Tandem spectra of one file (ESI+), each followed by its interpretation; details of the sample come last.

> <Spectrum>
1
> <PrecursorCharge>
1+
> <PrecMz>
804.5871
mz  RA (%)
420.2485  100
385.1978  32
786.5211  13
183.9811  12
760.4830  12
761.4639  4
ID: Composition C47H83NO7P+; not identified further. A better scan would help confirm this. It comes off at 22.8 min.

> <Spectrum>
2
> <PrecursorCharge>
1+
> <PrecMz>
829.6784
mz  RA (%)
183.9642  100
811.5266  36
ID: Tentative composition C47H94N2O7P+. A better scan would help confirm this. It comes off at 22.8 min.
Peaks:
  183.9642 C2H3NO7P+

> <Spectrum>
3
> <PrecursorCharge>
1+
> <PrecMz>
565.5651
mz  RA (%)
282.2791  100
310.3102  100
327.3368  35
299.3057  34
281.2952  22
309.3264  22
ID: Likely N-[2-(hexadecanoylamino)ethyl]octadecanamide, CCCCCCCCCCCCCCCCCC(=O)NCCNC(=O)CCCCCCCCCCCCCCC or a close isomer (C36H72N2O2, [M+H]+). It comes off at 22.8 min.
Peaks:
  327.3368 C20H43N2O+
  310.3102 C20H40NO+
  309.3264 C20H41N2+
  299.3057 C18H39N2O+
  282.2791 C18H36NO+
  281.2952 C18H37N2+
Possible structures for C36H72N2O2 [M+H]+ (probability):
  N-[2-(hexadecanoylamino)ethyl]octadecanamide, CCCCCCCCCCCCCCCCCC(=O)NCCNC(=O)CCCCCCCCCCCCCCC: 0.73
  none of these: 0.27

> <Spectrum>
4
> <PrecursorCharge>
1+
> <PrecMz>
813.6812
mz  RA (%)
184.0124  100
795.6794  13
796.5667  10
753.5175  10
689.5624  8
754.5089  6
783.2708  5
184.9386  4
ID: Probably SM 42:2;O2, C47H93N2O6P, as [M+H]+. A better scan would help confirm this. It comes off at 22.8 min.

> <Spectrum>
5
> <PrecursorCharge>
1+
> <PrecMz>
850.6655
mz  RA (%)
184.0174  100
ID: Tentative composition C50H93NO7P+. A better scan would help confirm this. It comes off at 22.8 min.

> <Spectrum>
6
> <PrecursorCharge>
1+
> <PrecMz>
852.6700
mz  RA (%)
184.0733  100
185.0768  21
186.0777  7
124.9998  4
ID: Probably PC O-42:5, C50H92NO7P, as [M+H]+. The selected precursor is its M+2 isotope peak. It comes off at 22.9 min.

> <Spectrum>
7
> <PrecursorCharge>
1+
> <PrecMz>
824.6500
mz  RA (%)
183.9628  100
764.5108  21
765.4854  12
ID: Composition C48H91NO7P+; not identified further. A better scan would help confirm this. It comes off at 22.9 min.

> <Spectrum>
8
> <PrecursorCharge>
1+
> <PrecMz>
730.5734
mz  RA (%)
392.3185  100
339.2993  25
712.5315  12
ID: Tentative composition C41H81NO7P+. A better scan would help confirm this. It comes off at 22.9 min.

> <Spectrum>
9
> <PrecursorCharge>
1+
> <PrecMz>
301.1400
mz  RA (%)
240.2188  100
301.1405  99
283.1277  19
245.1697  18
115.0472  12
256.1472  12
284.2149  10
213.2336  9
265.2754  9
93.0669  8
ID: Tentative composition C16H22NaO4+. A better scan would help confirm this. It comes off at 22.9 min.

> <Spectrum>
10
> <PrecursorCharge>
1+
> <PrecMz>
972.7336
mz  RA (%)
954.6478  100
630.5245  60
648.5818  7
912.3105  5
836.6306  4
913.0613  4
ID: Composition C54H102NO13+; not identified further. A better scan would help confirm this. Some main peaks are unassigned, so the spectrum may be mixed. It comes off at 23.0 min.

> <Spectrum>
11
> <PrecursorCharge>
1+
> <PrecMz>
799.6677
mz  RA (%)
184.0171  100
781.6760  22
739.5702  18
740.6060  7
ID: Tentative composition C46H92N2O6P+. A better scan would help confirm this. It comes off at 23.0 min.

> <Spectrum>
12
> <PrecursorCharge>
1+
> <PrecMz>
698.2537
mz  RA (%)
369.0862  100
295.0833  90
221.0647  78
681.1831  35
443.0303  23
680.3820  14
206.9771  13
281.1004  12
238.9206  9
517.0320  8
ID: Likely siloxane background ion. A better scan would help confirm this. It comes off at 23.1 min.

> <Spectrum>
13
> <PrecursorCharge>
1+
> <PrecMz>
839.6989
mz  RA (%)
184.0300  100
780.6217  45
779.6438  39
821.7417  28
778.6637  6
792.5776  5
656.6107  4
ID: Ion C49H96N2O6P+, likely [M+H]+ of C49H95N2O6P; structure open. Class: Sphingolipids. A better scan would help confirm this. It comes off at 23.3 min.
Peaks:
  779.6438 C46H88N2O5P+ loss of C3H8O

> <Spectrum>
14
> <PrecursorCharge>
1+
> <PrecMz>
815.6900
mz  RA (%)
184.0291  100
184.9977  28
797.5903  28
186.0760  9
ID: A weak lead: SM 42:2;O2, C47H93N2O6P, [M+H]+. The selected precursor is its M+2 isotope peak. It comes off at 23.4 min.

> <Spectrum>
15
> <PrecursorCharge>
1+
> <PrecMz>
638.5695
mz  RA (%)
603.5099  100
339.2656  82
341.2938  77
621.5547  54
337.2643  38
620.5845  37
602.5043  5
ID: Composition C39H76NO5+; not identified further. A better scan would help confirm this. It comes off at 23.5 min.

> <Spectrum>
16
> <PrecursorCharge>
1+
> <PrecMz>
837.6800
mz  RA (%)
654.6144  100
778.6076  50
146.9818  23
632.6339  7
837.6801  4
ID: Probably SM 42:1;O2, C47H95N2O6P, as [M+Na]+. It comes off at 23.5 min.
Peaks:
  837.6801 precursor
  778.6076 C44H86NNaO6P+ loss of C3H9N
  654.6144 C42H81NNaO2+
  632.6339 C42H82NO2+
  146.9818 C2H5NaO4P+

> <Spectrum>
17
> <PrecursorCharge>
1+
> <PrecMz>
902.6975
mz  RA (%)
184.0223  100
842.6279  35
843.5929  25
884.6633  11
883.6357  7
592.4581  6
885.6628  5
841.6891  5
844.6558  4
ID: Tentative composition C54H97NO7P+. A better scan would help confirm this. It comes off at 23.6 min.

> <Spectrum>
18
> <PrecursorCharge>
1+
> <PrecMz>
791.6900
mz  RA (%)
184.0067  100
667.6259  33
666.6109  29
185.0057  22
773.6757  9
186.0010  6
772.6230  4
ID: Tentative composition C45H94N2O6P+. The selected precursor is its M+2 isotope peak. It comes off at 23.6 min.

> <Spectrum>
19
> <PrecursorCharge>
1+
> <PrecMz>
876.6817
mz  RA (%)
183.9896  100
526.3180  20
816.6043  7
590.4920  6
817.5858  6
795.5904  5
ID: Tentative composition C52H95NO7P+. A better scan would help confirm this. Some main peaks are unassigned, so the spectrum may be mixed. It comes off at 23.7 min.

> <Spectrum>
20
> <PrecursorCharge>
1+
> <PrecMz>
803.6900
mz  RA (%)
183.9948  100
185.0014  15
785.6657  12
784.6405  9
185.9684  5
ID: Tentative composition C46H94N2O6P+. The selected precursor is its M+2 isotope peak. It comes off at 23.9 min.

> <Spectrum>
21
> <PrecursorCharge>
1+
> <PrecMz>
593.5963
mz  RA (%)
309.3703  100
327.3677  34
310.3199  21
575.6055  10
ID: Tentative composition C38H77N2O2+. A better scan would help confirm this. Some main peaks are unassigned, so the spectrum may be mixed. It comes off at 23.9 min.

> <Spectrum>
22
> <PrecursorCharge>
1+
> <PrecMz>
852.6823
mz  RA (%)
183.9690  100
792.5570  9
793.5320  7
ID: Tentative composition C50H95NO7P+. A better scan would help confirm this. Some main peaks are unassigned, so the spectrum may be mixed. It comes off at 23.9 min.

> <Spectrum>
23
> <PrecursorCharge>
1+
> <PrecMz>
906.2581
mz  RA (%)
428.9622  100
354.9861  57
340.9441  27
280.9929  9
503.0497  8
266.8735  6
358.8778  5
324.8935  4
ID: Likely siloxane background ion. A better scan would help confirm this. It comes off at 24.0 min.

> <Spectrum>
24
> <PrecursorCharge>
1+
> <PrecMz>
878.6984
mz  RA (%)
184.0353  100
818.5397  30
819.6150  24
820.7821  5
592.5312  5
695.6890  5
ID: Tentative composition C52H97NO7P+. A better scan would help confirm this. It comes off at 24.0 min.

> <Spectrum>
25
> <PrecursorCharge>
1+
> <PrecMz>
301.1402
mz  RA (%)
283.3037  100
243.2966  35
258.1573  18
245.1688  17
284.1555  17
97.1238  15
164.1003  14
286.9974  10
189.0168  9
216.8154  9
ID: Composition C16H22NaO4+; not identified further. This ion alone may not settle the call. It comes off at 24.1 min.

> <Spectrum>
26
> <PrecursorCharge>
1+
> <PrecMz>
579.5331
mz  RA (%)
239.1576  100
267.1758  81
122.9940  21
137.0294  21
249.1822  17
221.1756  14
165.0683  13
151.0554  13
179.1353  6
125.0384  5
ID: Composition C37H71O4+; not identified further. A better scan would help confirm this. It comes off at 24.1 min.

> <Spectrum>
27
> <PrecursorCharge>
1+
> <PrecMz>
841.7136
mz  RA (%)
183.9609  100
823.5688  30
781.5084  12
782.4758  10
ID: Tentative composition C49H98N2O6P+. A better scan would help confirm this. Some main peaks are unassigned, so the spectrum may be mixed. It comes off at 24.1 min.

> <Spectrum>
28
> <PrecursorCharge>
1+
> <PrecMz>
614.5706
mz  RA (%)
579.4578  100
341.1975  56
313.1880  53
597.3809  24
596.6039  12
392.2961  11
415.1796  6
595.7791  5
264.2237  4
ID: Tentative composition C37H76NO5+. A better scan would help confirm this. It comes off at 24.1 min.

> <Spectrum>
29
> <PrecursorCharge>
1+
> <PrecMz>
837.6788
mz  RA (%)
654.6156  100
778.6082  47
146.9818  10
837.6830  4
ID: Probably SM 42:1;O2, C47H95N2O6P, as [M+Na]+. It comes off at 24.3 min.
Peaks:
  837.6830 precursor
  778.6082 C44H86NNaO6P+ loss of C3H9N
  146.9818 C2H5NaO4P+

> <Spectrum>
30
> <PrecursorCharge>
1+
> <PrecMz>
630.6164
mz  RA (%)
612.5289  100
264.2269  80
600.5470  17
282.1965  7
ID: Likely inorganic or metal-containing ion. A better scan would help confirm this. It comes off at 24.4 min.

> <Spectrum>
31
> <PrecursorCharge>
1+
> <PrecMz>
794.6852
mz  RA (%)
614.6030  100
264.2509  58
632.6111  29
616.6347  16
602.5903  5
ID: Composition C48H92NO7+; not identified further. A better scan would help confirm this. It comes off at 24.4 min.

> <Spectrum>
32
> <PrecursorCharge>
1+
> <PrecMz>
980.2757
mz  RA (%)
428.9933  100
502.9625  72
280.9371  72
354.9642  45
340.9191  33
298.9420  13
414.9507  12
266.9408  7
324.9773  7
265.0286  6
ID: Ion C45H51NNaO22+, likely [M+Na]+ of C45H51NO22; structure open. A better scan would help confirm this. It comes off at 24.5 min.
Peaks:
  428.9933 C15H9O15+
  414.9507 C9H5NO18+•
  354.9642 C8H5NO15+•

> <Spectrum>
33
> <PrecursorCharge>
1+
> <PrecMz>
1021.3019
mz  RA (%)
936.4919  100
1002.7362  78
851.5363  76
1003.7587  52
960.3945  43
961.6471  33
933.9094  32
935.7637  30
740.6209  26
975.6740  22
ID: Tentative composition C47H54N2NaO22+. This ion alone may not settle the call. It comes off at 24.5 min.

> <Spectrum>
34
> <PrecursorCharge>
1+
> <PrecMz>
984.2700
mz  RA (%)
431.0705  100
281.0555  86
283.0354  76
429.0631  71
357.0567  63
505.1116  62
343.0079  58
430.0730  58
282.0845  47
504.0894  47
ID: Likely siloxane background ion. A better scan would help confirm this. It comes off at 24.6 min.

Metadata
Source: Homo sapiens
MS platform: LTQ Velos ETD
This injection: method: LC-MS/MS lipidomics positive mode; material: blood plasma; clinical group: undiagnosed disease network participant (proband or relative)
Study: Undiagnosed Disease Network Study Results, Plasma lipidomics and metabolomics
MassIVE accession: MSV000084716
